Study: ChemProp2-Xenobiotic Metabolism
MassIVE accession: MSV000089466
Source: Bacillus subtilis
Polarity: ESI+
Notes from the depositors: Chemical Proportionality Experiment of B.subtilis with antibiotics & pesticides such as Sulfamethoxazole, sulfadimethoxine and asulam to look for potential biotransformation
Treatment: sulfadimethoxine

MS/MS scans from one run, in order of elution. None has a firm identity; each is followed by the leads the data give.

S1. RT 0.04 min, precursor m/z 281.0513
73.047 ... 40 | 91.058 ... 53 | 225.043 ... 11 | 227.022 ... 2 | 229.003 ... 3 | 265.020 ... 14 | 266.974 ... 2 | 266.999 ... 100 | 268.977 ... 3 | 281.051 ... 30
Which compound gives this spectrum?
Likely siloxane background ion. (p = 0.95)

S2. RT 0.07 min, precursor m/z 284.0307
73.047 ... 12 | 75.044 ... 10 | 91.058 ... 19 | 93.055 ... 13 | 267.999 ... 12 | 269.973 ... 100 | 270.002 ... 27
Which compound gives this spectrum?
Likely inorganic or metal-containing ion. A better scan would help confirm this. (p = 0.53)

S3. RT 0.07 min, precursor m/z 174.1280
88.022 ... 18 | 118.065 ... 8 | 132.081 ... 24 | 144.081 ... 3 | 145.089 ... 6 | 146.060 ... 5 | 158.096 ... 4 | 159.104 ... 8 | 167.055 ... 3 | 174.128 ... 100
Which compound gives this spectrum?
Tentatively 2,2,4-Trimethyl-1,2-dihydroquinoline, CC1=CC(C)(C)Nc2ccccc21 (C12H15N, [M+H]+). (p = 0.66).
Possible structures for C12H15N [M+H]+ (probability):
0.66 2,2,4-Trimethyl-1,2-dihydroquinoline, CC1=CC(C)(C)Nc2ccccc21
0.34 other
Peak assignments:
118.065 C8H8N+ (loss of C4H8)
132.081 C9H10N+ (loss of C3H6)
144.081 C10H10N+ (loss of C2H6)
145.089 C10H11N+•
158.096 C11H12N+ (loss of CH4)
159.104 C11H13N+•
174.128 precursor

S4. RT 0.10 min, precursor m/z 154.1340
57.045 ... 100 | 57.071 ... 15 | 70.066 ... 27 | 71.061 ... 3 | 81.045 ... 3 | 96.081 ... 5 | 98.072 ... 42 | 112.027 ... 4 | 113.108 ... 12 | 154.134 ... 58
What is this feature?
Likely formula C8H15N3 ([M+H]+, ion C8H16N3+). (p = 0.89).
Peak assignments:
57.045 C2H5N2+ (loss of C6H11N)
57.071 C4H9+ (loss of C4H7N3)
70.066 C4H8N+ (loss of C4H8N2)
96.081 C6H10N+ (loss of C2H6N2)
98.072 C4H8N3+ (loss of C4H8)
113.108 C6H13N2+ (loss of C2H3N)
154.134 precursor

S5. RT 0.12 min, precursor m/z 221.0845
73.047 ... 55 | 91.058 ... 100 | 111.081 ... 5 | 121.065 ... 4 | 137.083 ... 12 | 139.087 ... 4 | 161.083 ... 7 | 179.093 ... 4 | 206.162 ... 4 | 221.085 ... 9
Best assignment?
Likely metal adduct ion. (p = 0.97)

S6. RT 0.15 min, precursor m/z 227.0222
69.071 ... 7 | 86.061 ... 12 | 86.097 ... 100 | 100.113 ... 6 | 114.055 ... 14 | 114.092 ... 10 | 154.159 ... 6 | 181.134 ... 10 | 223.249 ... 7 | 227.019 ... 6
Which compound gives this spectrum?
No confident match or formula.

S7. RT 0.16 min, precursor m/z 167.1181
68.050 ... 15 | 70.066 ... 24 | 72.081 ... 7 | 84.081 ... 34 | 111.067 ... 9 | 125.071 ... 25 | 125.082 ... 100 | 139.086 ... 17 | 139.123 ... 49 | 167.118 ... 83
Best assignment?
Composition C9H15N2O+; not identified further. (p = 0.99).
Peak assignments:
68.050 C4H6N+ (loss of C5H9NO)
70.066 C4H8N+ (loss of C5H7NO)
72.081 C4H10N+ (loss of C5H5NO)
84.081 C5H10N+ (loss of C4H5NO)
125.071 C6H9N2O+ (loss of C3H6)
139.086 C7H11N2O+ (loss of C2H4)
139.123 C8H15N2+ (loss of CO)
167.118 precursor

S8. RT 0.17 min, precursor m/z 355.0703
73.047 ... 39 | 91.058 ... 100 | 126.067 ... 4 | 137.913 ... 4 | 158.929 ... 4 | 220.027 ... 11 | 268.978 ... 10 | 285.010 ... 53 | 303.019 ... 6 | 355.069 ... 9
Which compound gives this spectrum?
Likely siloxane background ion. (p = 0.95)

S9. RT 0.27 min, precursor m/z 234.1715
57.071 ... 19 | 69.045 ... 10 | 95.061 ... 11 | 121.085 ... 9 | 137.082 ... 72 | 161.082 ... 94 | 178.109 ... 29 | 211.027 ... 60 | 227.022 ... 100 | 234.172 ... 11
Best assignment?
Likely formula C12H19N5 ([M+H]+, ion C12H20N5+). (p = 0.73).
Peak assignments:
57.071 C4H9+
69.045 C3H5N2+
95.061 C5H7N2+
137.082 C6H9N4+ (loss of C6H11N)
161.082 C8H9N4+ (loss of C4H11N)
178.109 C8H12N5+ (loss of C4H8)
234.172 precursor

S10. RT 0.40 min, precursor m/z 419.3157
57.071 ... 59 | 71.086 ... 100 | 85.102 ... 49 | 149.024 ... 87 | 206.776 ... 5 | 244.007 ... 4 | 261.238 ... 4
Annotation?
Likely formula C26H42O4 ([M+H]+, ion C26H43O4+). Likely class: Benzene and substituted derivatives. (p = 0.98).
Possible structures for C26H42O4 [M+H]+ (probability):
0.30 Diisononyl phthalate, CC(C)CCCCCCOC(=O)c1ccccc1C(=O)OCCCCCCC(C)C
0.05 Bis(3,5,5-trimethylhexyl) phthalate, CC(CCOC(=O)c1ccccc1C(=O)OCCC(C)CC(C)(C)C)CC(C)(C)C
0.03 bis(2,4-dimethylheptyl) benzene-1,2-dicarboxylate, CCCC(C)CC(C)COC(=O)c1ccccc1C(=O)OCC(C)CC(C)CCC
0.62 other
Peak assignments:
57.071 C4H9+
71.086 C5H11+
85.102 C6H13+
149.024 C8H5O3+

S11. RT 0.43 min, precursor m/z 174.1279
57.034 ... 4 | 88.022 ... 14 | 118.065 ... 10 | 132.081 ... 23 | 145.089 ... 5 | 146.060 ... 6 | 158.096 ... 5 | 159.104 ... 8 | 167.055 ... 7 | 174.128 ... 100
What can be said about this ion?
Tentatively 2,2,4-Trimethyl-1,2-dihydroquinoline, CC1=CC(C)(C)Nc2ccccc21 (C12H15N, [M+H]+). (p = 0.66).
Possible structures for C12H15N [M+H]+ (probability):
0.66 2,2,4-Trimethyl-1,2-dihydroquinoline, CC1=CC(C)(C)Nc2ccccc21
0.34 other
Peak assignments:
118.065 C8H8N+ (loss of C4H8)
132.081 C9H10N+ (loss of C3H6)
145.089 C10H11N+•
158.096 C11H12N+ (loss of CH4)
159.104 C11H13N+•
174.128 precursor

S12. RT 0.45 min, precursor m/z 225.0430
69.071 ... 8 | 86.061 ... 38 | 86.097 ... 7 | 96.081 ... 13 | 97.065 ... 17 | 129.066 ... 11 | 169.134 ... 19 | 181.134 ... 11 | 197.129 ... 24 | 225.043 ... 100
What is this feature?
Fragments with one fitting formula: 97.065 C6H9O+, 86.061 C4H8NO+, 69.071 C5H9+.

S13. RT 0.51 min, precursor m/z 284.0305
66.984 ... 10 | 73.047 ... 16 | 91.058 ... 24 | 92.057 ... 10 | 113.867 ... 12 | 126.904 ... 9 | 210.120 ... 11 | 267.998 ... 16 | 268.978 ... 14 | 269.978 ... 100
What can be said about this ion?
Likely inorganic or metal-containing ion. A better scan would help confirm this. (p = 0.78)

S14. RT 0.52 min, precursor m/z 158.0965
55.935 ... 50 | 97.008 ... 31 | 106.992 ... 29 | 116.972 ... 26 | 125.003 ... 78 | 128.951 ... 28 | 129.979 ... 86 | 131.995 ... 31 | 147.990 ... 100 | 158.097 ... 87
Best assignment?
Ion formula probably C11H12N+. Possibly formed in the source. Much of the strong signal is not assigned to this ion.

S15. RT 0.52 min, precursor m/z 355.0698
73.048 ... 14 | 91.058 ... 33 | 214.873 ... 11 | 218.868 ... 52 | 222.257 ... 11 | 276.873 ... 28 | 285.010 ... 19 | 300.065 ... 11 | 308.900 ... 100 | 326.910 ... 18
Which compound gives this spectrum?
Likely inorganic or metal-containing ion. (p = 0.80)

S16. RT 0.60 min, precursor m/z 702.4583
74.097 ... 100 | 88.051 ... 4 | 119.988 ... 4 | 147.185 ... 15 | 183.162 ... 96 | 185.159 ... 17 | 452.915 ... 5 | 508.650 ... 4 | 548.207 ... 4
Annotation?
Fragments with one fitting formula: 74.097 C4H12N+. Ranked ion formulas (unconfirmed): C40H64NO9+ 0.34.

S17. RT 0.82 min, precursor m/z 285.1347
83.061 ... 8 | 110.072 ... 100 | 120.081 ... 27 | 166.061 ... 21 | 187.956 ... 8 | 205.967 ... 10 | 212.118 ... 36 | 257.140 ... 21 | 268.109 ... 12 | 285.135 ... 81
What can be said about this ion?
Likely CYCLO(-HIS-PHE), O=C1NC(Cc2cnc[nH]2)C(=O)NC1Cc1ccccc1 or a close isomer (C15H16N4O2, [M+H]+). (p = 0.71).
Possible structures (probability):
0.71 CYCLO(-HIS-PHE), O=C1NC(Cc2cnc[nH]2)C(=O)NC1Cc1ccccc1 as [M+H]+
0.09 Phe-his, NC(Cc1ccccc1)C(=O)NC(Cc1cnc[nH]1)C(=O)O as [M+H-H2O]+
0.20 other
Peak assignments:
83.061 C4H7N2+
110.072 C5H8N3+
120.081 C8H10N+
166.061 C7H8N3O2+
212.118 C13H14N3+ (loss of C2H3NO2)
257.140 C14H17N4O+ (loss of CO)
268.109 C15H14N3O2+ (loss of NH3)
285.135 precursor

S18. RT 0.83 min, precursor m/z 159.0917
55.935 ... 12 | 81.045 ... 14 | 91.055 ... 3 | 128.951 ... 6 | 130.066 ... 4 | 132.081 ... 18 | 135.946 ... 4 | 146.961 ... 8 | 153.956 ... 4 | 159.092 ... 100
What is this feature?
Likely formula C10H10N2 ([M+H]+, ion C10H11N2+).

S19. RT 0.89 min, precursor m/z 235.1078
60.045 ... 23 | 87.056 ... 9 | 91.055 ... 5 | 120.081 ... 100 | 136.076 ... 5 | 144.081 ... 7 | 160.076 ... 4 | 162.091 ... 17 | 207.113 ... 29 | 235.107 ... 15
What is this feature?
Tentatively CYCLO(-PHE-SER), O=C1NC(Cc2ccccc2)C(=O)NC1CO or a related isomer (C12H14N2O3, [M+H]+). Likely class: Carboxylic acids and derivatives. (p = 0.62).
Possible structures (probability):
0.62 CYCLO(-PHE-SER), O=C1NC(Cc2ccccc2)C(=O)NC1CO as [M+H]+
0.06 Ser-phe, NC(CO)C(=O)NC(Cc1ccccc1)C(=O)O as [M+H-H2O]+
0.32 other
Peak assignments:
60.045 C2H6NO+
87.056 C3H7N2O+
91.055 C7H7+
120.081 C8H10N+
136.076 C8H10NO+ (loss of C4H5NO2)
144.081 C10H10N+ (loss of C2H5NO3)
160.076 C10H10NO+ (loss of C2H5NO2)
162.091 C10H12NO+ (loss of C2H3NO2)
207.113 C11H15N2O2+ (loss of CO)
235.107 precursor

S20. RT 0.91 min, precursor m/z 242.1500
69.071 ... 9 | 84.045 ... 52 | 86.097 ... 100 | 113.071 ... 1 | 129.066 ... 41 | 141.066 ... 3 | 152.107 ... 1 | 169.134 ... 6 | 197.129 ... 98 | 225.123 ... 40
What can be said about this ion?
Tentatively CC(C)CC1NC(=O)C(CCC(N)=O)NC1=O or a related isomer (C11H19N3O3, [M+H]+). Likely class: Carboxylic acids and derivatives. (p = 0.64).
Possible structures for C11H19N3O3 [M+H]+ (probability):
0.64 CC(C)CC1NC(=O)C(CCC(N)=O)NC1=O
0.03 3-(5-butan-2-yl-3,6-dioxopiperazin-2-yl)propanamide, CCC(C)C1NC(=O)C(CCC(N)=O)NC1=O (in silico)
0.33 other
Peak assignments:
69.071 C5H9+
84.045 C4H6NO+
86.097 C5H12N+
129.066 C5H9N2O2+
169.134 C9H17N2O+ (loss of C2H3NO2)
197.129 C10H17N2O2+ (loss of CH3NO)
225.123 C11H17N2O3+ (loss of NH3)

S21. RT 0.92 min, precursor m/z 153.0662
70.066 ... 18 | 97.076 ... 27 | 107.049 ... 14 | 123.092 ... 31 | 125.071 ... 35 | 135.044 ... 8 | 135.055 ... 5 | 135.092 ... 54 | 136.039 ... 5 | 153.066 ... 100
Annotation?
Composition C7H9N2O2+; not identified further.

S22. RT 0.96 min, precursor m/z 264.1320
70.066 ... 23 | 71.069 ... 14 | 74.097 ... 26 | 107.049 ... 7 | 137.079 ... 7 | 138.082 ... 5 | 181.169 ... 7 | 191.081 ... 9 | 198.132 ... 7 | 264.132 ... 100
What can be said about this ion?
Tentatively CC(C)CC1NC(=O)C(CCC(N)=O)NC1=O or a related isomer (C11H19N3O3, [M+Na]+). Likely class: Carboxylic acids and derivatives. Another ion of the same compound would help confirm this. (p = 0.59).
Peak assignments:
70.066 C4H8N+
74.097 C4H12N+
107.049 C7H7O+
191.081 C10H11N2O2+ (loss of CH8NNaO)
264.132 precursor

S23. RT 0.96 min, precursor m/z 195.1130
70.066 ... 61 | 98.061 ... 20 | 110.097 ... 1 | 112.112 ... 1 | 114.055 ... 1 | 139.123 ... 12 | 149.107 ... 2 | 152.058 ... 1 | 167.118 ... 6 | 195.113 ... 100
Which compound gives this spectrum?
Likely O=C1C2CCCN2C(=O)C2CCCN12 or a close isomer (C10H14N2O2, [M+H]+). (p = 0.75).
Possible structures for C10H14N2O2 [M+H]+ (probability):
0.75 O=C1C2CCCN2C(=O)C2CCCN12
0.25 other
Peak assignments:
70.066 C4H8N+
98.061 C5H8NO+ (loss of C5H7NO)
139.123 C8H15N2+ (loss of C2O2)
167.118 C9H15N2O+ (loss of CO)
195.113 precursor

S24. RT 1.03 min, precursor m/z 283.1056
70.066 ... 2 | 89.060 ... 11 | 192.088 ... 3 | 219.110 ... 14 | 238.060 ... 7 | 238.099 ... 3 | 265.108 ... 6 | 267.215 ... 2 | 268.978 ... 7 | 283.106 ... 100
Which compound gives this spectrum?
Composition C14H16N2NaO3+; not identified further. Another ion of the same compound would help confirm this.

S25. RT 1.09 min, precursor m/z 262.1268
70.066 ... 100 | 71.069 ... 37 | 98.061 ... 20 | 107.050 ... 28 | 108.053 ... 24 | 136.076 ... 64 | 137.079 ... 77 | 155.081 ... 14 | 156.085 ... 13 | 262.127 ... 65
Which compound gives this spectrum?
cyclo(tyrosyl-prolyl), O=C1NC(Cc2ccc(O)cc2)C(=O)N2CCCC12 or a close isomer (C14H16N2O3, [M+H]+). What was isolated is the M+1 isotope of that ion. (p = 0.93)

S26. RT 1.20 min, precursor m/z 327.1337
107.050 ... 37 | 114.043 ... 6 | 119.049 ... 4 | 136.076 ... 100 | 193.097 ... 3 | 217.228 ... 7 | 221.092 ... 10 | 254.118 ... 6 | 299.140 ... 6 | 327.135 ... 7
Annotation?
Likely O=C1NC(Cc2ccc(O)cc2)C(=O)NC1Cc1ccc(O)cc1 or a close isomer (C18H18N2O4, [M+H]+). (p = 0.78).
Possible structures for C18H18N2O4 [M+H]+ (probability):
0.78 O=C1NC(Cc2ccc(O)cc2)C(=O)NC1Cc1ccc(O)cc1
0.22 other
Peak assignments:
107.050 C7H7O+
119.049 C8H7O+
136.076 C8H10NO+
221.092 C11H13N2O3+
254.118 C16H16NO2+ (loss of C2H3NO2)
299.140 C17H19N2O3+ (loss of CO)
327.135 precursor

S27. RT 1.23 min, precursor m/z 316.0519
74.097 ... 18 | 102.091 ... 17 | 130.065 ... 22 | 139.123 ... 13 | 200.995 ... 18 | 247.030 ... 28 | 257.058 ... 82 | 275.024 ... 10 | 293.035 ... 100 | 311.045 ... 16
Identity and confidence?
Reads as iron adduct ion (FeC14H16N2O3+). (p = 0.58)

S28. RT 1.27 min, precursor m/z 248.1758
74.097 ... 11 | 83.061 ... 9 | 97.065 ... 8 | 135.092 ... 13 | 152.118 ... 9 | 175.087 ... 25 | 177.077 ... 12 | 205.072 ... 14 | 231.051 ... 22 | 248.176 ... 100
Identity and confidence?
Fragments with one fitting formula: 152.118 C8H14N3+, 135.092 C8H11N2+, 97.065 C6H9O+, 83.061 C4H7N2+, 74.097 C4H12N+.

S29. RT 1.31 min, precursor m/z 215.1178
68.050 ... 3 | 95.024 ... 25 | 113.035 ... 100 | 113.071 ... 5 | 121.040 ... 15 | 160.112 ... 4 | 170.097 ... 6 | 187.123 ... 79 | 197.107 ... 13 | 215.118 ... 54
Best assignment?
Composition C13H15N2O+; not identified further. Possibly formed in the source. (p = 0.99).
Peak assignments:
95.024 C4H3N2O+
113.071 C5H9N2O+
121.040 C6H5N2O+ (loss of C7H10)
160.112 C11H14N+ (loss of C2HNO)
170.097 C12H12N+ (loss of CH3NO)
187.123 C12H15N2+ (loss of CO)
197.107 C13H13N2+ (loss of H2O)
215.118 precursor

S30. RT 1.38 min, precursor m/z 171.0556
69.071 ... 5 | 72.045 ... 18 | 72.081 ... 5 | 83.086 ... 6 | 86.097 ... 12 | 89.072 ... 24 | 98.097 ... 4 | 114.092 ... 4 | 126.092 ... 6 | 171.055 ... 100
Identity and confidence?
Ion formula probably C10H7N2O+. Another ion of the same compound would help confirm this.

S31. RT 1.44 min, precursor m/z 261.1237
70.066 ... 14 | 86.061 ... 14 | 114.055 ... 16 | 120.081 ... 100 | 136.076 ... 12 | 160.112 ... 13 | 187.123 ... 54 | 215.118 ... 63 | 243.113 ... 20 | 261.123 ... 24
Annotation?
Likely cyclo(-L-Phe-D-6-Hyp), O=C1C(Cc2ccccc2)N=C(O)C2(O)CCCN12 or a close isomer (C14H16N2O3, [M+H]+). (p = 0.72).
Possible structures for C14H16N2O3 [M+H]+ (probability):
0.30 cyclo(Phe-4-Hyp), O=C1C(Cc2ccccc2)N=C(O)C2CC(O)CN12
0.22 cyclo(-L-Phe-D-6-Hyp), O=C1C(Cc2ccccc2)N=C(O)C2(O)CCCN12
0.08 O=C1NC(Cc2ccccc2)C(=O)N2CCC(O)C12
0.06 3S-hydroxylcyclo(S-Pro-S-Phe), O=C1NC(Cc2ccccc2)C(=O)N2C(O)CCC12
0.34 other
Peak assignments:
70.066 C4H8N+
86.061 C4H8NO+
114.055 C5H8NO2+
120.081 C8H10N+
136.076 C8H10NO+
160.112 C11H14N+
187.123 C12H15N2+ (loss of C2H2O3)
215.118 C13H15N2O+ (loss of CH2O2)
243.113 C14H15N2O2+ (loss of H2O)
261.123 precursor

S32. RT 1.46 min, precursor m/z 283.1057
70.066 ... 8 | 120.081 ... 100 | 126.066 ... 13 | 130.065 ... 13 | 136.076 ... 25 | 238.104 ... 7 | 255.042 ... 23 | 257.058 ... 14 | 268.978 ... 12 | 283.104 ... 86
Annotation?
Fragments with one fitting formula: 136.076 C8H10NO+, 130.065 C9H8N+, 126.066 C5H8N3O+, 120.081 C8H10N+. Ranked ion formulas (unconfirmed): C14H14F3N2O+ 0.11.

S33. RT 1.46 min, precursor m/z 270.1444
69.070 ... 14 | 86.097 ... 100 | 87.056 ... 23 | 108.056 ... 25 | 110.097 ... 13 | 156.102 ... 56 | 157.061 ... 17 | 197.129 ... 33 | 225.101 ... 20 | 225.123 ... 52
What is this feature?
Ion formula probably C12H20N3O4+. Likely class: Carboxylic acids and derivatives. (p = 0.89).
Peak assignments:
69.070 C5H9+
86.097 C5H12N+
87.056 C3H7N2O+
108.056 C5H6N3+
110.097 C7H12N+
156.102 C8H14NO2+
157.061 C6H9N2O3+
197.129 C10H17N2O2+ (loss of C2H3NO2)
225.123 C11H17N2O3+ (loss of CH3NO)

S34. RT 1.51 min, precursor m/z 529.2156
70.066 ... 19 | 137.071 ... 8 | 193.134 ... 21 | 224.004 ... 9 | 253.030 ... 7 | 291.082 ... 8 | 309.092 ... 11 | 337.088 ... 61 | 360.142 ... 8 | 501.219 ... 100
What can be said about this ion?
Fragments with one fitting formula: 137.071 C7H9N2O+.
